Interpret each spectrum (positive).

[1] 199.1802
74.0967 999 C4H12N+
139.0870 263
158.1548 259 C9H20NO+ loss of C2H3N
170.1788 235
199.1811 226 C11H23N2O+ (precursor)
100.0761 147 C5H10NO+ loss of C6H13N
140.0904 75
111.0920 74 C6H11N2+ loss of C5H12O
156.9158 66
126.9778 64
146.8415 64
170.8228 61
61.0429 49
60.0195 48
Result: Likely formula C11H22N2O ([M+H]+, ion C11H23N2O+). A better scan would help confirm this. Estimated probability 0.92. Retention time: 381 s.
Structure candidates for C11H22N2O [M+H]+, most likely first: 3-cyclohexyl-1,1-diethylurea, CCN(CC)C(=O)NC1CCCCC1, p=0.31 | other, p=0.69

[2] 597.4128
597.4127 999 C35H58NaO6+ (precursor)
317.1720 337 C17H26NaO4+
578.2570 48
161.1159 38
74.0693 36
Result: Tentative composition C35H58NaO6+. Estimated probability 0.54. Retention time: 360 s.
Structure candidates for C35H58O6 [M+Na]+, most likely first: Stigmasterol glucoside, CCC(C=CC(C)C1CCC2C3CC=C4CC(OC5OC(CO)C(O)C(O)C5O)CCC4(C)C3CCC12C)C(C)C, p=0.11 | other, p=0.89

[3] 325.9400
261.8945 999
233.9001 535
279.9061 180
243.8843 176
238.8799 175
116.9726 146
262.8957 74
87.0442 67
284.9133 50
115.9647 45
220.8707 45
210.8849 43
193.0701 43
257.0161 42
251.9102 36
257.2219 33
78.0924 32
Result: Reads as inorganic or metal-containing ion. Estimated probability 0.80. Retention time: 379 s.

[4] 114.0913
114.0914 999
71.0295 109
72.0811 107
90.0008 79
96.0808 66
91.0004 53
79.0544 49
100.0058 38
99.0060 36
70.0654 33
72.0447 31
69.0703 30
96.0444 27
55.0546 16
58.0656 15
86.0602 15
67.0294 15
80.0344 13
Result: Likely formula C6H11NO ([M+H]+, ion C6H12NO+). Retention time: 390 s.

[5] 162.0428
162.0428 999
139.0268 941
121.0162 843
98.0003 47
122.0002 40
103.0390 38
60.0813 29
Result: Composition C6H9KN3+; not identified further. Another ion of the same compound would help confirm this. Retention time: 365 s.

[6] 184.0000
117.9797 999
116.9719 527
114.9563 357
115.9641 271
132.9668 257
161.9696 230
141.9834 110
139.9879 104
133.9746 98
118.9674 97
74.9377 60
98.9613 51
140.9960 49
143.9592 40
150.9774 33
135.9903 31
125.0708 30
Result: Reads as inorganic or metal-containing ion. Estimated probability 0.80. Retention time: 386 s.

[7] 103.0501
60.0448 999 C2H6NO+ loss of HNCO
61.0400 348
59.0607 60 C2H7N2+ loss of CO2
103.0505 33 C3H7N2O2+ (precursor)
Result: Likely Acetylurea, CC(=O)NC(N)=O (C3H6N2O2, [M+H]+). Estimated probability 0.80. Retention time: 386 s.
Structure candidates for C3H6N2O2 [M+H]+, most likely first: Acetylurea, CC(=O)NC(N)=O, p=0.80 | other, p=0.20

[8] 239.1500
89.0599 999 C4H9O2+
73.0288 346 C3H5O2+
133.0859 326 C6H13O3+
222.0401 62
220.1764 62
180.0769 59
91.0545 53 C7H7+
87.0443 53 C4H7O2+
90.0632 50
66.9138 44
78.9012 42
Result: Likely pentaethylene glycol, OCCOCCOCCOCCOCCO (C10H22O6, [M+H]+). Class: Organooxygen compounds. Estimated probability 0.84. Retention time: 381 s.
Structure candidates for C10H22O6 [M+H]+, most likely first: pentaethylene glycol, OCCOCCOCCOCCOCCO, p=0.84 | other, p=0.16

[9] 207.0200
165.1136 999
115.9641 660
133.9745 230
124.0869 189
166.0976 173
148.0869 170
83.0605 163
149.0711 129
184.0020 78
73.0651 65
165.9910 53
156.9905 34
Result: No confident formula. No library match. Retention time: 392 s.

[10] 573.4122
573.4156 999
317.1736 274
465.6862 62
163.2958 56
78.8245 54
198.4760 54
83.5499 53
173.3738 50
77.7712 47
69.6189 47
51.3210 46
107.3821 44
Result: Tentative composition C33H58NaO6+. A better scan would help confirm this. Retention time: 370 s.

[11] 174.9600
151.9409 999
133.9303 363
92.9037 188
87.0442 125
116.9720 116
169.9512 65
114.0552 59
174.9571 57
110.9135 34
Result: Reads as inorganic or metal-containing ion. Estimated probability 0.80. Retention time: 373 s.

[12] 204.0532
162.0428 999 C6H9KN3+ loss of C2H2O
139.0267 169 C4H8KN2O+ loss of C4H3N
85.0285 130
121.0164 95 C4H6KN2+ loss of C4H5NO
Result: Likely formula C8H11N3O ([M+K]+, ion C8H11KN3O+). Another ion of the same compound would help confirm this. Estimated probability 0.89. Retention time: 392 s.

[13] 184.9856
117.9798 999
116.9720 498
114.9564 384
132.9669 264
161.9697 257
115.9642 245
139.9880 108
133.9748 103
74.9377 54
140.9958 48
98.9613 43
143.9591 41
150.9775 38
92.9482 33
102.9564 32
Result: Reads as inorganic or metal-containing ion. Estimated probability 0.80. Retention time: 379 s.

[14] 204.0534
162.0429 999 C6H9KN3+ loss of C2H2O
162.9070 164
139.0269 161 C4H8KN2O+ loss of C4H3N
85.0285 153
162.1030 94
121.0160 82 C4H6KN2+ loss of C4H5NO
162.0642 33
138.0550 32
Result: Likely formula C8H11N3O ([M+K]+, ion C8H11KN3O+). Class: Organonitrogen compounds. Another ion of the same compound would help confirm this. Estimated probability 0.87. Retention time: 361 s.

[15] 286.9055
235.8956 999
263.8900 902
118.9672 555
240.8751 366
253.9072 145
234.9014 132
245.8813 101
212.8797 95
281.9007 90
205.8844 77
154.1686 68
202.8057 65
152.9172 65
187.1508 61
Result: Reads as inorganic or metal-containing ion. Estimated probability 0.80. Retention time: 393 s.

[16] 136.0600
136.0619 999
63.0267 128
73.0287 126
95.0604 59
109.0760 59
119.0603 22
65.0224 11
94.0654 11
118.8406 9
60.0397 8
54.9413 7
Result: Tentative composition C4H10NO4+. A better scan would help confirm this. Retention time: 365 s.

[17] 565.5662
282.2781 999 C18H36NO+
310.3094 880 C20H40NO+
281.2949 357 C18H37N2+
309.3262 247 C20H41N2+
299.3051 215 C18H39N2O+
327.3378 195 C20H43N2O+
311.3139 65
565.5672 64 C36H73N2O2+ (precursor)
84.1154 40
258.0096 38
54.9682 35
195.2055 35
88.9435 33
98.0785 32
109.9893 32
Result: Likely N-[2-(hexadecanoylamino)ethyl]octadecanamide, CCCCCCCCCCCCCCCCCC(=O)NCCNC(=O)CCCCCCCCCCCCCCC or a close isomer (C36H72N2O2, [M+H]+). Class: Fatty Acyls. Estimated probability 0.73. Retention time: 370 s.
Structure candidates for C36H72N2O2 [M+H]+, most likely first: N-[2-(hexadecanoylamino)ethyl]octadecanamide, CCCCCCCCCCCCCCCCCC(=O)NCCNC(=O)CCCCCCCCCCCCCCC, p=0.73 | other, p=0.27

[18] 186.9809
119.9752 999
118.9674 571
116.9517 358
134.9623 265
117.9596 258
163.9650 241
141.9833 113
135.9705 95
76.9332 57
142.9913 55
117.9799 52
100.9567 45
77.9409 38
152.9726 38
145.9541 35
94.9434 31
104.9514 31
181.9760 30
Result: Reads as inorganic or metal-containing ion. Estimated probability 0.80. Retention time: 389 s.

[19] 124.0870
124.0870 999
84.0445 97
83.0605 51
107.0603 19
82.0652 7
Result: Composition C6H10N3+; not identified further. Retention time: 367 s.

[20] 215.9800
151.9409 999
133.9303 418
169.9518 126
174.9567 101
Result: Reads as inorganic or metal-containing ion. Estimated probability 0.80. Retention time: 373 s.

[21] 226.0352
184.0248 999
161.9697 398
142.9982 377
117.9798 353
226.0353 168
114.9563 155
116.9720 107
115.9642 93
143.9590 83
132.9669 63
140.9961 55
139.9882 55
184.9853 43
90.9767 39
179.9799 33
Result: Reads as inorganic or metal-containing ion. A better scan would help confirm this. Estimated probability 0.78. Retention time: 359 s.

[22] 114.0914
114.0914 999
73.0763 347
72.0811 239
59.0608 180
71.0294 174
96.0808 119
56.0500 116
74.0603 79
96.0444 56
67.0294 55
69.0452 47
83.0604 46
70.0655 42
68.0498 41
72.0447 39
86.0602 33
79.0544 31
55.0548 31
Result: Likely formula C6H11NO ([M+H]+, ion C6H12NO+). Retention time: 359 s.

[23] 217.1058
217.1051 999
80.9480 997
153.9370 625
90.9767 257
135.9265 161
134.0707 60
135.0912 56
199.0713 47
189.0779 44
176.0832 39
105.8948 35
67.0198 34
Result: Reads as inorganic or metal-containing ion. Estimated probability 0.80. Retention time: 359 s.

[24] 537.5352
282.2788 999 C18H36NO+
281.2947 299 C18H37N2+
299.3053 245 C18H39N2O+
283.2826 96
Result: Tentatively N-[2-(hexadecanoylamino)ethyl]hexadecanamide, CCCCCCCCCCCCCCCC(=O)NCCNC(=O)CCCCCCCCCCCCCCC or a related isomer (C34H68N2O2, [M+H]+). Estimated probability 0.68. Retention time: 371 s.
Structure candidates for C34H68N2O2 [M+H]+, most likely first: N-[2-(hexadecanoylamino)ethyl]hexadecanamide, CCCCCCCCCCCCCCCC(=O)NCCNC(=O)CCCCCCCCCCCCCCC, p=0.68 | other, p=0.32

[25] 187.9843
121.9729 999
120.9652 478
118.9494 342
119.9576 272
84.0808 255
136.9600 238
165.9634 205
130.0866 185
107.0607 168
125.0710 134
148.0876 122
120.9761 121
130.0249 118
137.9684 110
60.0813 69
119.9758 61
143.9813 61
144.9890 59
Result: Reads as inorganic or metal-containing ion. Estimated probability 0.80. Retention time: 383 s.

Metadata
Source given for the study: environmental samples
Instrument: Q Exactive
Preparation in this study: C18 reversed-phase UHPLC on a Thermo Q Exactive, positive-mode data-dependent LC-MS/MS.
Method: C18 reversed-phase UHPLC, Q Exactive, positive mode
Title: EMP 500 Metabolomics
Tags: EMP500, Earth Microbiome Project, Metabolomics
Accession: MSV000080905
